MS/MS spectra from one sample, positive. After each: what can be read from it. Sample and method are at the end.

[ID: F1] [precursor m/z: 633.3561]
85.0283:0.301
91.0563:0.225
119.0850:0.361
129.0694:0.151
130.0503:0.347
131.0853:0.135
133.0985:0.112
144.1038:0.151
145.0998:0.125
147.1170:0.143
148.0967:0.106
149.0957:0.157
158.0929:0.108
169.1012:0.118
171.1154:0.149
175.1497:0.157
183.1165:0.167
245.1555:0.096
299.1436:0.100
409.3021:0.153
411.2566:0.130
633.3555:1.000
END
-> Low-mass fragments fit 169.1012 C13H13+, 148.0967 C6H14NO3+, 147.1170 C11H15+, 131.0853 C10H11+, 130.0503 C5H8NO3+, 129.0694 C10H9+, 119.0850 C9H11+, 85.0283 C4H5O2+. No formula scored well. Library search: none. Retention 181 s.

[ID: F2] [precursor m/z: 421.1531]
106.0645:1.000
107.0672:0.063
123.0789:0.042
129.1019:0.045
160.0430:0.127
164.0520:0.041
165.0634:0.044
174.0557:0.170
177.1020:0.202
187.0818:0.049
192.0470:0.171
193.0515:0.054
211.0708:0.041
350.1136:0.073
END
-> Tentatively CC(N)C(=O)NC(C(=O)NC1C(=O)N2C1SC(C)(C)C2C(=O)O)c1ccccc1 or a related isomer (C19H24N4O5S, [M+H]+). Confidence 0.62. Retention 118 s.
Peak assignments: m/z 350.1136 C16H20N3O4S+; m/z 211.0708 C9H11N2O4+; m/z 192.0470 C10H10NOS+; m/z 187.0818 C6H11N4O3+; m/z 177.1020 C10H13N2O+; m/z 164.0520 C9H10NS+; m/z 160.0430 C6H10NO2S+; m/z 129.1019 C6H13N2O+; m/z 106.0645 C7H8N+
Candidates for C19H24N4O5S [M+H]+, with the chance of each: 0.62 CC(N)C(=O)NC(C(=O)NC1C(=O)N2C1SC(C)(C)C2C(=O)O)c1ccccc1; 0.38 not listed

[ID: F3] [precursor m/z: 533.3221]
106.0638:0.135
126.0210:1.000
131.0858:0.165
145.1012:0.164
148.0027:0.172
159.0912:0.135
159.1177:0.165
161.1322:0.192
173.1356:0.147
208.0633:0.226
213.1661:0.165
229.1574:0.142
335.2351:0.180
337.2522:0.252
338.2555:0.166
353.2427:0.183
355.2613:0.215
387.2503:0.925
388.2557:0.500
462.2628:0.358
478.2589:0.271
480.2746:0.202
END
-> Tentatively Taurocholic acid, CC(CCC(=O)NCCS(=O)(=O)O)C1CCC2C3C(O)CC4CC(O)CCC4(C)C3CC(O)C12C (C26H45NO7S, [M+NH4]+). Class: Steroids and steroid derivatives. This scan alone may not settle the call. Confidence 0.62. Retention 132 s.
Peak assignments: m/z 480.2746 C26H42NO5S+; m/z 387.2503 C24H35O4+; m/z 355.2613 C24H35O2+; m/z 353.2427 C19H33N2O4+; m/z 338.2555 C19H34N2O3+•; m/z 229.1574 C16H21O+; m/z 213.1661 C13H25S+; m/z 208.0633 C7H14NO4S+; m/z 173.1356 C10H21S+; m/z 161.1322 C12H17+; m/z 159.0912 C10H11N2+; m/z 145.1012 C11H13+; m/z 131.0858 C10H11+; m/z 126.0210 C2H8NO3S+; m/z 106.0638 C7H8N+
Candidates for C26H45NO7S [M+NH4]+, with the chance of each: 0.62 Taurocholic acid, CC(CCC(=O)NCCS(=O)(=O)O)C1CCC2C3C(O)CC4CC(O)CCC4(C)C3CC(O)C12C; 0.07 CC(CCC(=O)NCCS(=O)(=O)O)C1CCC2C3(O)CCC4CC(O)CCC4(C)C3CC(O)C12C; 0.03 CC1CC(O)CC2CC(O)C3C(CC(O)C4(C)C(C(C)CCC(=O)NCCS(=O)(=O)O)CCC34)C12; 0.28 not listed

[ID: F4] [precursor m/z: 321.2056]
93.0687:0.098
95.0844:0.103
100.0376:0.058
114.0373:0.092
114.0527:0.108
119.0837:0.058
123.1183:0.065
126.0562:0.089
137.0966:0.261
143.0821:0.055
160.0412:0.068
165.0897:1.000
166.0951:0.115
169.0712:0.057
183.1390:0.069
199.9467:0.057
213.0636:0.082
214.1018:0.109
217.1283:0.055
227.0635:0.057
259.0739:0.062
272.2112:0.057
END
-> [M+H]+ of C19H28O4, probably 5'-Carboxy-alpha-chromanol, Cc1c(C)c2c(c(C)c1O)CCC(C)(CCCC(C)C(=O)O)O2. Confidence 0.78. Retention 145 s.
Peak assignments: m/z 165.0897 C10H13O2+; m/z 137.0966 C9H13O+; m/z 95.0844 C7H11+; m/z 93.0687 C7H9+
Candidates for C19H28O4 [M+H]+, with the chance of each: 0.78 5'-Carboxy-alpha-chromanol, Cc1c(C)c2c(c(C)c1O)CCC(C)(CCCC(C)C(=O)O)O2; 0.08 Cc1c(C)c2c(c(C)c1O)CCC(C)(CCC(=O)OC(C)C)O2; 0.03 CCCCCCC1(C(=O)O)CCc2c(C)c(O)c(C)c(C)c2O1; 0.11 not listed

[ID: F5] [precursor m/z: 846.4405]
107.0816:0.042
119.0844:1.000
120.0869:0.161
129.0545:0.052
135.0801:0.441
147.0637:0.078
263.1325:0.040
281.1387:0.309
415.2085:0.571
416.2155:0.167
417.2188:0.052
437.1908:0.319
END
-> Best ion formula, uncertain: C48H64NO12+. Another ion of the same compound would help confirm this. Confidence 0.71. Retention 185 s.
Peak assignments: m/z 437.1908 C33H25O+; m/z 416.2155 C24H32O6+•; m/z 415.2085 C24H31O6+; m/z 281.1387 C15H21O5+; m/z 147.0637 C6H11O4+; m/z 135.0801 C9H11O+; m/z 129.0545 C6H9O3+; m/z 119.0844 C9H11+

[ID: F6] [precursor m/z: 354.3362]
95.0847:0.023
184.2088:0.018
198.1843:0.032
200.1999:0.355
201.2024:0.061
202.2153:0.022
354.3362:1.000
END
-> Ion C22H44NO2+, likely [M+H]+ of C22H43NO2; structure open. This scan alone may not settle the call. Confidence 0.79. Retention 147 s.
Peak assignments: m/z 354.3362 C22H44NO2+ (precursor); m/z 202.2153 C12H28NO+; m/z 200.1999 C12H26NO+; m/z 198.1843 C12H24NO+; m/z 95.0847 C7H11+

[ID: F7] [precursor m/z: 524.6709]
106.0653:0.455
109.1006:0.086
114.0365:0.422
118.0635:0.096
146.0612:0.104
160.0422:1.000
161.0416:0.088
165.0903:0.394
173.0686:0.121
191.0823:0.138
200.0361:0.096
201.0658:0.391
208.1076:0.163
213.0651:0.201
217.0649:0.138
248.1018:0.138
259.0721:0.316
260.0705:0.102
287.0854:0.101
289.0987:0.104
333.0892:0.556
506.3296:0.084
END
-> Low-mass fragments fit 109.1006 C8H13+, 106.0653 C7H8N+. No formula scored well. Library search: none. Retention 155 s.

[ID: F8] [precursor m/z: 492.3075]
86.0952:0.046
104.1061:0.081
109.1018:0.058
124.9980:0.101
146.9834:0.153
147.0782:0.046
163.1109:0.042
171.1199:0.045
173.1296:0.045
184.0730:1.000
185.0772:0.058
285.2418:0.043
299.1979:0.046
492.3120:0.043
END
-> Probably LPC 16:2, C24H46NO7P, as [M+H]+. Confidence 0.82. Retention 180 s.
Peak assignments: m/z 492.3120 C24H47NO7P+ (precursor); m/z 299.1979 C13H32O5P+; m/z 285.2418 C17H33O3+; m/z 184.0730 C5H15NO4P+; m/z 163.1109 C11H15O+; m/z 146.9834 C4H4O4P+; m/z 109.1018 C8H13+; m/z 104.1061 C5H14NO+; m/z 86.0952 C5H12N+

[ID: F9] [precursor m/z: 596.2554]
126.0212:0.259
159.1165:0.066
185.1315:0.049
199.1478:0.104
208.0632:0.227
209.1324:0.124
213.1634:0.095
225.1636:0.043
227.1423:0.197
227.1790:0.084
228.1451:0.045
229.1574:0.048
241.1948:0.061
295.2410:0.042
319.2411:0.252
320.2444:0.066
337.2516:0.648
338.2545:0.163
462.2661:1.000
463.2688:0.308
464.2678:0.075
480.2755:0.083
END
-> Tentatively 3-Sulfocholyltaurine, CC(CCC(=O)NCCS(=O)(=O)O)C1CCC2C3C(O)CC4CC(OS(=O)(=O)O)CCC4(C)C3CC(O)C12C or a related isomer (C26H45NO10S2, [M+H]+). Confidence 0.53. Retention 127 s.
Peak assignments: m/z 462.2661 C22H40NO9+; m/z 337.2516 C24H33O+; m/z 319.2411 C24H31+; m/z 295.2410 C22H31+; m/z 241.1948 C18H25+; m/z 229.1574 C16H21O+; m/z 227.1790 C17H23+; m/z 227.1423 C16H19O+; m/z 225.1636 C17H21+; m/z 213.1634 C16H21+; m/z 209.1324 C16H17+; m/z 208.0632 C7H14NO4S+; m/z 199.1478 C15H19+; m/z 185.1315 C14H17+; m/z 159.1165 C12H15+; m/z 126.0212 C2H8NO3S+
Candidates for C26H45NO10S2 [M+H]+, with the chance of each: 0.40 3-Sulfocholyltaurine, CC(CCC(=O)NCCS(=O)(=O)O)C1CCC2C3C(O)CC4CC(OS(=O)(=O)O)CCC4(C)C3CC(O)C12C; 0.13 CC(CCC(=O)NCCS(=O)(=O)O)C1CCC2C3C(OS(=O)(=O)O)CC4CC(O)CCC4(C)C3CC(O)C12C; 0.06 CC(CCC(=O)NCCS(=O)(=O)O)C1CCC2C3C(OS(=O)(=O)O)C(O)C4CC(O)CCC4(C)C3CCC12C; 0.41 not listed

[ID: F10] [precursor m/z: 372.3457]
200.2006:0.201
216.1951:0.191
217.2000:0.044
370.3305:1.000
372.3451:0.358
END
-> Ion C22H46NO3+, likely [M]+ of C22H46NO3; structure open. Retention 142 s.

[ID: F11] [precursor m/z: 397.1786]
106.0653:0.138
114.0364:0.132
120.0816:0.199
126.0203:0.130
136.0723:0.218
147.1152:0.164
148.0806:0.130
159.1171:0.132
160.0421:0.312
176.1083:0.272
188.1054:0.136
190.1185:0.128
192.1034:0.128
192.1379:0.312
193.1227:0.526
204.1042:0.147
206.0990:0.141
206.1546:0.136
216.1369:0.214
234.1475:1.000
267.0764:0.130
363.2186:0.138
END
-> Ion C19H29N2O5S+, likely [M+H]+ of C19H28N2O5S; structure open. This scan alone may not settle the call. Confidence 0.75. Retention 122 s.
Peak assignments: m/z 234.1475 C14H20NO2+; m/z 216.1369 C14H18NO+; m/z 206.0990 C12H16NS+; m/z 204.1042 C9H18NO2S+; m/z 193.1227 C12H17O2+; m/z 192.1379 C12H18NO+; m/z 188.1054 C12H14NO+; m/z 160.0421 C6H10NO2S+; m/z 159.1171 C12H15+; m/z 114.0364 C5H8NS+; m/z 106.0653 C7H8N+

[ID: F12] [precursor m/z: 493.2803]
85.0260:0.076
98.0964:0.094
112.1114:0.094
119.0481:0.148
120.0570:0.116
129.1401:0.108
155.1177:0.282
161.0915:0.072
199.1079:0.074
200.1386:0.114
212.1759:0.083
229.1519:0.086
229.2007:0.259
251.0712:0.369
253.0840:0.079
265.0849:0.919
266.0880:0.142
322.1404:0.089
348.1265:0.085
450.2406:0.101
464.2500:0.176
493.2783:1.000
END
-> Tentatively O=C1CC2NCCCNCCCCN(CCCN1)C(=O)C1c3c(cccc32)OC1c1ccc(O)cc1 or a related isomer (C28H36N4O4, [M+H]+). Confidence 0.51. Retention 118 s.
Peak assignments: m/z 493.2783 C28H37N4O4+ (precursor); m/z 464.2500 C27H34N3O4+; m/z 265.0849 C17H13O3+; m/z 253.0840 C16H13O3+; m/z 229.2007 C11H25N4O+; m/z 212.1759 C11H22N3O+; m/z 200.1386 C9H18N3O2+; m/z 199.1079 C9H15N2O3+; m/z 161.0915 C6H13N2O3+; m/z 155.1177 C8H15N2O+; m/z 120.0570 C8H8O+•; m/z 119.0481 C8H7O+; m/z 112.1114 C7H14N+; m/z 98.0964 C6H12N+
Candidates for C28H36N4O4 [M+H]+, with the chance of each: 0.27 O=C1C2c3cc(ccc3OC2c2ccc(O)cc2)C2CC(O)=NCCCN1CCCCNCCCN2; 0.15 O=C1CC2NCCCNCCCCN(CCCN1)C(=O)C=Cc1ccc(O)c(c1)Oc1ccc2cc1; 0.14 O=C1CC2NCCCNCCCCN(CCCN1)C(=O)C1c3c(cccc32)OC1c1ccc(O)cc1; 0.44 not listed

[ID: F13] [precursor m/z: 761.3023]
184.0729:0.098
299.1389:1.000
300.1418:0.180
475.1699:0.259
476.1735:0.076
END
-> Tentatively Bilirubin glucuronide, C=CC1=C(C)C(=Cc2[nH]c(Cc3[nH]c(C=C4NC(=O)C(C)=C4C=C)c(C)c3CCC(=O)O)c(CCC(=O)OC3OC(C(=O)O)C(O)C(O)C3O)c2C)NC1=O or a related isomer (C39H44N4O12, [M+H]+). Confidence 0.53. Retention 166 s.
Peak assignments: m/z 475.1699 C23H27N2O9+; m/z 299.1389 C17H19N2O3+
Candidates for C39H44N4O12 [M+H]+, with the chance of each: 0.23 Bilirubin glucuronide, C=CC1=C(C)C(=Cc2[nH]c(Cc3[nH]c(C=C4NC(=O)C(C)=C4C=C)c(C)c3CCC(=O)O)c(CCC(=O)OC3OC(C(=O)O)C(O)C(O)C3O)c2C)NC1=O; 0.21 mono(glucosyluronic acid)bilirubin, C=CC1=C(C)C(=Cc2[nH]c(Cc3[nH]c(C=C4NC(=O)C(C)=C4C=C)c(C)c3CCC(=O)OC3OC(C(=O)O)C(O)C(O)C3O)c(CCC(=O)O)c2C)NC1=O; 0.03 C=CC1=C(C)C(=Cc2[nH]c(Cc3[nH]c(C=C4NC(=O)C(C)=C4C=C)c(C)c3CCC(=O)O)c(CCC(=O)OC3C(O)C(O)OC(C(=O)O)C3O)c2C)NC1=O; 0.03 C=CC1=C(C)C(=Cc2[nH]c(Cc3[nH]c(C=C4NC(=O)C(C)=C4C=C)c(C)c3CCC(=O)O)c(CCC(=O)OC3C(O)OC(C(=O)O)C(O)C3O)c2C)NC1=O; 0.50 not listed

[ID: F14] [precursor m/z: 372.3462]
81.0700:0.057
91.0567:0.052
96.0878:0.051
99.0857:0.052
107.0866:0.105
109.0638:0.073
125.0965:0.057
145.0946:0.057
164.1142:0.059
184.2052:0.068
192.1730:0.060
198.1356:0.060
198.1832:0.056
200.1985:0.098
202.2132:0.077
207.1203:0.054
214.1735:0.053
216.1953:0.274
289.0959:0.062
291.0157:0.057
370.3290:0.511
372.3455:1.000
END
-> Best ion formula, uncertain: C22H46NO3+. Retention 135 s.

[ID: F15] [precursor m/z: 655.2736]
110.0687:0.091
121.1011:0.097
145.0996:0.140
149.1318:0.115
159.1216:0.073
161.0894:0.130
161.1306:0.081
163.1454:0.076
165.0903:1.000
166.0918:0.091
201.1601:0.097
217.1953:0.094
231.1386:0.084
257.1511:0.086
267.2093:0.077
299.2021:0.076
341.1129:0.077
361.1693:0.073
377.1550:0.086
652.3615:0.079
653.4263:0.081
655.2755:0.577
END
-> Best ion formula, uncertain: C36H39N4O8+. Confidence 0.54. Retention 159 s.
Peak assignments: m/z 655.2755 C36H39N4O8+ (precursor); m/z 341.1129 C18H17N2O5+; m/z 267.2093 C20H27+; m/z 231.1386 C15H19O2+; m/z 217.1953 C16H25+; m/z 201.1601 C10H21N2O2+; m/z 165.0903 C10H13O2+; m/z 149.1318 C11H17+; m/z 121.1011 C9H13+
Candidates for C36H38N4O8 [M+H]+, with the chance of each: 0.06 COC(=O)c1coc(-c2nc3oc2C24c5ccccc5NC2Oc2ccc(cc24)CC(CC(=O)C(O)C(C)C)C(=O)NC3C(C)(C)C)n1; 0.04 COc1ccc(CCNC(=O)c2c3nc4c(C(=O)NCCc5ccc(OC)c(OC)c5)ccc(C)c4oc-3c(C)c(=O)c2N)cc1OC; 0.90 not listed

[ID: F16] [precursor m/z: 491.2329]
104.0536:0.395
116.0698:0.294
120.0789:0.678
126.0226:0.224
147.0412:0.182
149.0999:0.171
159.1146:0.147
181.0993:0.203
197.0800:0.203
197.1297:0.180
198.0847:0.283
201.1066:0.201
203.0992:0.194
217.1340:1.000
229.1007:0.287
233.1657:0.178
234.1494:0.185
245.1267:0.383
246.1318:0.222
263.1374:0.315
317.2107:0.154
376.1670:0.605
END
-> Best ion formula, uncertain: C24H35N4O5S+. Confidence 0.59. Retention 124 s.
Peak assignments: m/z 376.1670 C19H26N3O3S+; m/z 317.2107 C20H29O3+; m/z 263.1374 C14H19N2O3+; m/z 245.1267 C14H17N2O2+; m/z 234.1494 C14H20NO2+; m/z 217.1340 C13H17N2O+; m/z 197.0800 C10H13O4+; m/z 181.0993 C6H17N2O2S+; m/z 149.0999 C7H17OS+; m/z 147.0412 C7H5N3O+•; m/z 116.0698 C5H10NO2+
Candidates for C24H34N4O5S [M+H]+, with the chance of each: 0.12 CSCCC(N)C(=O)N1CCCC1C(=O)NC(Cc1ccccc1)C(=O)N1CCCC1C(=O)O (in silico); 0.88 not listed

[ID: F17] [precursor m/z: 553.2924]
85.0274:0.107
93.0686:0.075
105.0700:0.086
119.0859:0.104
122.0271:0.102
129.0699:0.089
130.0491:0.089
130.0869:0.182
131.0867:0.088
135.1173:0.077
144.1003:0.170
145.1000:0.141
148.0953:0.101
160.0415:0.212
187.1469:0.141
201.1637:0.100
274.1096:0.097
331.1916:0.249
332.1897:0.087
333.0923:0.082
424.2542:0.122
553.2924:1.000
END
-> Low-mass fragments fit 148.0953 C6H14NO3+, 145.1000 C11H13+, 135.1173 C10H15+, 130.0491 C5H8NO3+, 129.0699 C10H9+, 119.0859 C9H11+, 105.0700 C8H9+, 85.0274 C4H5O2+. No formula scored well. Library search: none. Retention 150 s.

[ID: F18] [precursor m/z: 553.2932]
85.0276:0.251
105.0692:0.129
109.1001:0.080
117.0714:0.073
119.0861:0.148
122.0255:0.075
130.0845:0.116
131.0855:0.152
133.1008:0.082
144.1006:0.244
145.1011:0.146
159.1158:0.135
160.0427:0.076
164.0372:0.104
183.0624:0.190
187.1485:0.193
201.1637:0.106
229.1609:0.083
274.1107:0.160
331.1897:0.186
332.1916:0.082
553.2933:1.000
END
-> Low-mass fragments fit 159.1158 C12H15+, 145.1011 C11H13+, 133.1008 C10H13+, 131.0855 C10H11+, 119.0861 C9H11+, 109.1001 C8H13+, 105.0692 C8H9+, 85.0276 C4H5O2+. No formula scored well. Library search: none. Retention 151 s.

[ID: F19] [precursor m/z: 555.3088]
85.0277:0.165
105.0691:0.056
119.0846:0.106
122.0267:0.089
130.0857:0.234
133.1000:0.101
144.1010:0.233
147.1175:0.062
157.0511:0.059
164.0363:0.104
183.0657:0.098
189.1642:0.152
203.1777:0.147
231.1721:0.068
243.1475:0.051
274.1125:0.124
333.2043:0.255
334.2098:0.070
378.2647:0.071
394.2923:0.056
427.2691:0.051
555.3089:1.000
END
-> Best ion formula, uncertain: C28H47N2O7S+. This scan alone may not settle the call. Confidence 0.77. Retention 158 s.
Peak assignments: m/z 555.3089 C28H47N2O7S+ (precursor); m/z 394.2923 C23H40NO4+; m/z 333.2043 C20H29O4+; m/z 274.1125 C15H18N2OS+•; m/z 243.1475 C15H19N2O+; m/z 231.1721 C16H23O+; m/z 203.1777 C15H23+; m/z 189.1642 C14H21+; m/z 183.0657 C9H11O4+; m/z 157.0511 C10H7NO+•; m/z 144.1010 C7H14NO2+; m/z 133.1000 C10H13+; m/z 130.0857 C6H12NO2+; m/z 122.0267 C3H8NO2S+; m/z 119.0846 C9H11+; m/z 105.0691 C8H9+; m/z 85.0277 C4H5O2+

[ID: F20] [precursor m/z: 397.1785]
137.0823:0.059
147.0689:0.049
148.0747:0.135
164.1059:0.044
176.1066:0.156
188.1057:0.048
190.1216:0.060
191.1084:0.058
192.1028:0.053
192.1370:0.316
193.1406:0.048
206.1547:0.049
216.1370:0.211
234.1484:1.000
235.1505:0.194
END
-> Best ion formula, uncertain: C19H29N2O5S+. Confidence 0.56. Retention 128 s.
Peak assignments: m/z 234.1484 C14H20NO2+; m/z 216.1370 C14H18NO+; m/z 192.1370 C12H18NO+; m/z 191.1084 C9H19O2S+; m/z 190.1216 C12H16NO+; m/z 188.1057 C12H14NO+; m/z 176.1066 C11H14NO+; m/z 164.1059 C10H14NO+; m/z 148.0747 C9H10NO+

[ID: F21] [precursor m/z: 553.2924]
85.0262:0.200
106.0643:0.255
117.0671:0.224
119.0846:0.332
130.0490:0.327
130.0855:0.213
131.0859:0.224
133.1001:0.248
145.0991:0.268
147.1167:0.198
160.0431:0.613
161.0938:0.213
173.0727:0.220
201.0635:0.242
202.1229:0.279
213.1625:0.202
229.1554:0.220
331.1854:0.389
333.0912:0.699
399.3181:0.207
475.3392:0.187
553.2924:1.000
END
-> Low-mass fragments fit 147.1167 C11H15+, 133.1001 C10H13+, 131.0859 C10H11+, 130.0490 C5H8NO3+, 119.0846 C9H11+, 106.0643 C7H8N+. No formula scored well. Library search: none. Retention 148 s.

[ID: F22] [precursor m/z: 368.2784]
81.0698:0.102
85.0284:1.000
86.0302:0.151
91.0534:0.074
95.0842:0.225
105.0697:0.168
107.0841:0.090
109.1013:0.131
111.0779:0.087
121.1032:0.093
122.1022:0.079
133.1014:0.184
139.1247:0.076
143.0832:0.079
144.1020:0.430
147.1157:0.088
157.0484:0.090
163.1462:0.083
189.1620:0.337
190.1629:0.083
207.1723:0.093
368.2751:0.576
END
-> Ranked ion formulas (unconfirmed): C21H38NO4+ 0.76. Under C21H38NO4+: fragment formulas: 189.1620 C14H21+, 157.0484 C7H9O4+, 147.1157 C11H15+, 133.1014 C10H13+, 109.1013 C8H13+, 107.0841 C8H11+, 105.0697 C8H9+, 95.0842 C7H11+, 91.0534 C7H7+, 85.0284 C4H5O2+, 81.0698 C6H9+. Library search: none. Retention 172 s.

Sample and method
Sample origin: Mus musculus
MS platform: impact
Study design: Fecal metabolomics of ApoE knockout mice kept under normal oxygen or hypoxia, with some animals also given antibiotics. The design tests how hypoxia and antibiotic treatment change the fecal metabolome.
Genotype: ApoE knockout
Material: feces
Study: ApoE-Knockout Mice Hypoxia Antibiotics
